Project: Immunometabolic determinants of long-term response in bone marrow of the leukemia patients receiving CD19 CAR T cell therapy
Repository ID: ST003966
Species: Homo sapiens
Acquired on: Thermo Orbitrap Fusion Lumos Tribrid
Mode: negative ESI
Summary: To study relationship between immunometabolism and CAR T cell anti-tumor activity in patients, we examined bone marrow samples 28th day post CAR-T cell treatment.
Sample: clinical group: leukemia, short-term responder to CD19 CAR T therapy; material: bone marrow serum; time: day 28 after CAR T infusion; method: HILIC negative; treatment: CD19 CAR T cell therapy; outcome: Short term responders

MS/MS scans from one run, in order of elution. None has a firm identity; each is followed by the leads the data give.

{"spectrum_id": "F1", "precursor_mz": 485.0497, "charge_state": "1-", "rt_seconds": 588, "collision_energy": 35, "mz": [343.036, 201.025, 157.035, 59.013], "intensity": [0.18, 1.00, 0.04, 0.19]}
Candidate ion formulas, none certain: C20H18ClO12- (100% of fragment height). Low-mass fragments fit 59.013 C2H3O2-.

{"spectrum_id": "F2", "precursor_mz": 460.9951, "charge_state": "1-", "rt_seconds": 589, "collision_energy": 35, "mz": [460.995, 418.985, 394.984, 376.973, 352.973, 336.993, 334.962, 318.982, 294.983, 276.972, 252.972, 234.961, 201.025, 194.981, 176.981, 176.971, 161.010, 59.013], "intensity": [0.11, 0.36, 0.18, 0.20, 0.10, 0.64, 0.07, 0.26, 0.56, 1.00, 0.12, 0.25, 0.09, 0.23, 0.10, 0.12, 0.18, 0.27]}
Likely inorganic or metal-containing ion. (p = 0.80)

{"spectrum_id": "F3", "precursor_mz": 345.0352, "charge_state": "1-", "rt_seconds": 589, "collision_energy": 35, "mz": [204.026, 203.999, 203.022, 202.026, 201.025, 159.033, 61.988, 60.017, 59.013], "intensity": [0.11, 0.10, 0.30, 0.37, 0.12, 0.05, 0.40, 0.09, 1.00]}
Candidate ion formulas, none certain: C9H18N2O6PS2- (70% of fragment height). Low-mass fragments fit 59.013 C2H3O2-.

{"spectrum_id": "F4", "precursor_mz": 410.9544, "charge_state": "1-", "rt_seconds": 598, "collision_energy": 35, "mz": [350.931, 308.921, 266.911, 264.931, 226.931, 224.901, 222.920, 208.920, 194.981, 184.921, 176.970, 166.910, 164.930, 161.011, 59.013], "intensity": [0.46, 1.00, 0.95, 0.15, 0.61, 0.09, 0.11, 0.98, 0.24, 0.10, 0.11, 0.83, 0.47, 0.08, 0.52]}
Likely inorganic or metal-containing ion. (p = 0.80)

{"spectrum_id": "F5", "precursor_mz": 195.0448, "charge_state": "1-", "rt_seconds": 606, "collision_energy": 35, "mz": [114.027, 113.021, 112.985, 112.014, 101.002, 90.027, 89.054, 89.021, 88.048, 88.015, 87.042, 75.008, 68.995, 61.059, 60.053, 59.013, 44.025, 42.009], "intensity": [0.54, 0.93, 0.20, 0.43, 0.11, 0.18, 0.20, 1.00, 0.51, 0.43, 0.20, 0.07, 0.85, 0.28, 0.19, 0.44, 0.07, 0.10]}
Low-mass fragments fit 75.008 C2H3O3-, 59.013 C2H3O2-.

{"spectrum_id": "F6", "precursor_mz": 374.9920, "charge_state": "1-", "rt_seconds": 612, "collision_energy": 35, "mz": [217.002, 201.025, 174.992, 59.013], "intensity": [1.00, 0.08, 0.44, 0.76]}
Candidate ion formulas, none certain: C6H17O12P2S- (85% of fragment height). Low-mass fragments fit 59.013 C2H3O2-.

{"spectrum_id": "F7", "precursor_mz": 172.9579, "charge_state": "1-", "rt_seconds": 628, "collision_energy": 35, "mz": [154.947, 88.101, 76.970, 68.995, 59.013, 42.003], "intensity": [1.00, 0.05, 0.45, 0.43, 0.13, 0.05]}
Likely inorganic or metal-containing ion. (p = 0.80)

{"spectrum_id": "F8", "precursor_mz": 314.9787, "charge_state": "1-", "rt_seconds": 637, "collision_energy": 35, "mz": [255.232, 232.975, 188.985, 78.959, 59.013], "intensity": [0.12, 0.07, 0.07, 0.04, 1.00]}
Candidate ion formulas, none certain: C12H3ClF3N2O3- (62% of fragment height). Low-mass fragments fit 59.013 C2H3O2-.
